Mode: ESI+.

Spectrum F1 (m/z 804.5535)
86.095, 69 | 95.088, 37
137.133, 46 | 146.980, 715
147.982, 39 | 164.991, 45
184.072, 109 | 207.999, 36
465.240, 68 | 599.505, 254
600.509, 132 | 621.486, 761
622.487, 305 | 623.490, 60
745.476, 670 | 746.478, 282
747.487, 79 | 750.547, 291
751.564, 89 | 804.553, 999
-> Neutral losses: C3H9N to 745.476. A weak lead: PC 36:4, C44H80NO8P, [M+Na]+. Retention 610 s.

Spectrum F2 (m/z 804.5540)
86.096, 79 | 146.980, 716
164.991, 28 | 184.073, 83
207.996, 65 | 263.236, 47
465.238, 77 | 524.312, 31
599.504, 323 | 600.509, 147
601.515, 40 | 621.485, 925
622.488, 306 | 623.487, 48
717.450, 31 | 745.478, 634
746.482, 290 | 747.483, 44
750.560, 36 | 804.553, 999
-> Neutral losses: C3H9N to 745.478. Fragments: 745.478 C41H71NaO8P+, 146.980 C2H5NaO4P+, 86.096 C5H12N+. A weak lead: PC 36:4, C44H80NO8P, [M+Na]+. Retention 612 s.

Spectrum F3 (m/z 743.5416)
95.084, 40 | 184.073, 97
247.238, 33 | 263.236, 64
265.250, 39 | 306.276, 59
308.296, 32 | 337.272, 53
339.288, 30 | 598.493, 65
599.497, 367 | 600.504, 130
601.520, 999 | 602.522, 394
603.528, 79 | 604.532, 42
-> Best ion formula, uncertain: C41H77NO8P+. The selected precursor is its M+1 isotope peak. Retention 613 s.

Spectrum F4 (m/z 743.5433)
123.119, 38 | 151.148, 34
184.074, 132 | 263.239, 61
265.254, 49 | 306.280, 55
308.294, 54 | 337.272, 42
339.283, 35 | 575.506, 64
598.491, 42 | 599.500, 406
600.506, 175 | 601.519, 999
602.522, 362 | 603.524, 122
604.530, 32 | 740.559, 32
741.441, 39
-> Best ion formula, uncertain: C41H77NO8P+. The selected precursor is its M+1 isotope peak. Retention 617 s.

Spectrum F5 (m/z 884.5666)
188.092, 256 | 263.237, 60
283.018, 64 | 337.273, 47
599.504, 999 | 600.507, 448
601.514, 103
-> Best ion formula, uncertain: C47H83NO12P+. Another ion of the same compound would help confirm this. Retention 618 s.

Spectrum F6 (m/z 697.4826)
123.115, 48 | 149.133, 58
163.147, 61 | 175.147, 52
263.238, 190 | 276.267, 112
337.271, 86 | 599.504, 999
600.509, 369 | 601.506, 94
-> Neutral losses: H3PO4 to 599.504. Peaks explained: 599.504 C39H67O4+, 337.271 C21H37O3+, 175.147 C13H19+, 163.147 C12H19+. A weak lead: PA 36:4, C39H69O8P, [M+H]+. Retention 620 s.

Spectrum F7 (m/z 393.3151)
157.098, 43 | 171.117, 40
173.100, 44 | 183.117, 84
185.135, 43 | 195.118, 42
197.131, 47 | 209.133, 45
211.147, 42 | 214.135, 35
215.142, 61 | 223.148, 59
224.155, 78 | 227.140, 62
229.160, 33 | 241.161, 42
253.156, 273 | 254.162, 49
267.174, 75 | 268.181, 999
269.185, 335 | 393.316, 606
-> Best ion formula, uncertain: C28H41O+. The call may need more than this one scan. Retention 623 s.
Candidates for C28H40O [M+H]+, with the chance of each: 0.26 Ergosta-4,6,8(14),22-tetraen-3-one, CC(C)C(C)C=CC(C)C1CCC2=C3C=CC4=CC(=O)CCC4(C)C3CCC21C | 0.74 none of these

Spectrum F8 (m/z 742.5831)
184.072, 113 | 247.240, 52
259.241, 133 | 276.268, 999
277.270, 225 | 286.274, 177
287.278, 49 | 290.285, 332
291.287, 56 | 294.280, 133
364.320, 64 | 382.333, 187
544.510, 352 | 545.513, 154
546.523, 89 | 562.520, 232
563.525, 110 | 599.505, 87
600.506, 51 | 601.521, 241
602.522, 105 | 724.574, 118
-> Neutral losses: C6H12O6 to 562.520. Fragments: 562.520 C36H68NO3+, 544.510 C36H66NO2+, 286.274 C17H36NO2+, 276.268 C19H34N+. C42H80NO9+; most likely C42H79NO9 as [M+H]+. No structure assigned. Retention 626 s.

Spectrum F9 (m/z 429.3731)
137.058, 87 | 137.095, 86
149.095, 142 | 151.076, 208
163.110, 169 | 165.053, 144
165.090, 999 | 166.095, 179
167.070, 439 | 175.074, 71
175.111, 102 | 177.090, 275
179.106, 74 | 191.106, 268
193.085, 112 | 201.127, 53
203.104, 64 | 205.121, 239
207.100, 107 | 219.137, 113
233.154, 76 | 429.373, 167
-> Main product ions: 205.121 C13H17O2+, 191.106 C12H15O2+, 177.090 C11H13O2+, 165.090 C10H13O2+. Best ion formula, uncertain: C29H49O2+. Retention 640 s.
Candidates, with the chance of each: 0.30 Cc1c(C)c2c(c(C)c1O)C=CC(C)(CCCC(C)CCCC(C)CCCC(C)C)O2 as [M+H]+ | 0.07 Tocopherylquinone, CC1=C(C)C(=O)C(CCC(C)(O)CCCC(C)CCCC(C)CCCC(C)C)=C(C)C1=O as [M+H-H2O]+ | 0.63 none of these

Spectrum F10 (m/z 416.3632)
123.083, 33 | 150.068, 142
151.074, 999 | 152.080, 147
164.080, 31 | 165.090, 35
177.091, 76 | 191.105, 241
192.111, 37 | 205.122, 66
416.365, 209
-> Candidate ion formulas, none certain: C26H46N3O+ (score 0.27, explains 46%). Retention 649 s.

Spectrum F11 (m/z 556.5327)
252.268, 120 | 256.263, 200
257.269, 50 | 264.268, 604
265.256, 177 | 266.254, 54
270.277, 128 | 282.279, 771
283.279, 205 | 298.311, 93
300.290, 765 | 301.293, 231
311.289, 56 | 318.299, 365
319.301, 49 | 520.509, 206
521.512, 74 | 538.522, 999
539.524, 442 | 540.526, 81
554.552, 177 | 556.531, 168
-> Neutral losses: H2O to 538.522, 2 H2O to 520.509. The ion is C34H70NO4+. Retention 656 s.

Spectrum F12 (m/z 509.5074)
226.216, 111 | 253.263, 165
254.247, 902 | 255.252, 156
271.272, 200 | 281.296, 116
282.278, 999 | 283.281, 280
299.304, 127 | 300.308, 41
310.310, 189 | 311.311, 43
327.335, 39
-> Main product ions: 310.310 C20H40NO+, 299.304 C18H39N2O+, 282.278 C18H36NO+, 271.272 C16H35N2O+, 254.247 C16H32NO+, 253.263 C16H33N2+. [M+H]+ of C32H64N2O2; a weak lead is N-[2-(tetradecanoylamino)ethyl]hexadecanamide, CCCCCCCCCCCCCCCC(=O)NCCNC(=O)CCCCCCCCCCCCC or something close to it. Retention 669 s.
Candidates for C32H64N2O2 [M+H]+, with the chance of each: 0.50 N-[2-(tetradecanoylamino)ethyl]hexadecanamide, CCCCCCCCCCCCCCCC(=O)NCCNC(=O)CCCCCCCCCCCCC | 0.50 none of these

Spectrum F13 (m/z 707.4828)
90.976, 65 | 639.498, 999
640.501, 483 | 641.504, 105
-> Best ion formula, uncertain: C42H68NaO7+. Another ion of the same compound would help confirm this. Retention 696 s.

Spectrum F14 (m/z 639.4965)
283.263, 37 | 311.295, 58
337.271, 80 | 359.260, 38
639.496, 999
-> Best ion formula, uncertain: C41H67O5+. Retention 697 s.

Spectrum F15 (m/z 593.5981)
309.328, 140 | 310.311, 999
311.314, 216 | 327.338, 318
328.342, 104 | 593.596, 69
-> The ion is C38H77N2O2+. This scan alone may not settle the call. Retention 717 s.

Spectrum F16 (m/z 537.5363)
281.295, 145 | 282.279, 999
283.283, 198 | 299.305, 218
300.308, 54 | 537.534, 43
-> Fragments: 299.305 C18H39N2O+, 282.279 C18H36NO+, 281.295 C18H37N2+. [M+H]+ of C34H68N2O2; a weak lead is N-[2-(hexadecanoylamino)ethyl]hexadecanamide, CCCCCCCCCCCCCCCC(=O)NCCNC(=O)CCCCCCCCCCCCCCC or something close to it. Retention 718 s.
Candidates for C34H68N2O2 [M+H]+, with the chance of each: 0.68 N-[2-(hexadecanoylamino)ethyl]hexadecanamide, CCCCCCCCCCCCCCCC(=O)NCCNC(=O)CCCCCCCCCCCCCCC | 0.32 none of these

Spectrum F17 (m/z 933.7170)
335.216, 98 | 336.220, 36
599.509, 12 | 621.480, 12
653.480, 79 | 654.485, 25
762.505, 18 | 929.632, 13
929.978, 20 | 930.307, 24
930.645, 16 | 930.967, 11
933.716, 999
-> Best ion formula, uncertain: C57H98NaO8+. This scan alone may not settle the call. Retention 727 s.

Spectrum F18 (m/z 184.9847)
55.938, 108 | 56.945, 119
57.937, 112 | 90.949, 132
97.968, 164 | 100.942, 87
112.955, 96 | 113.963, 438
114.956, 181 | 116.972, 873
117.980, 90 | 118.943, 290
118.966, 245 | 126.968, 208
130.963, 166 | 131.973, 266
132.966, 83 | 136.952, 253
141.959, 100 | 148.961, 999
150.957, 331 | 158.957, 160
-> Likely inorganic or metal-containing ion. Retention 796 s.

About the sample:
Source given for the study: food metagenome
Instrument: maXis
Material: food and beverage
Method: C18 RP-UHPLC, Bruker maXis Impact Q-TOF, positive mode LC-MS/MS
Extract: ethanol
Title: Global Foodomics dataset 3500
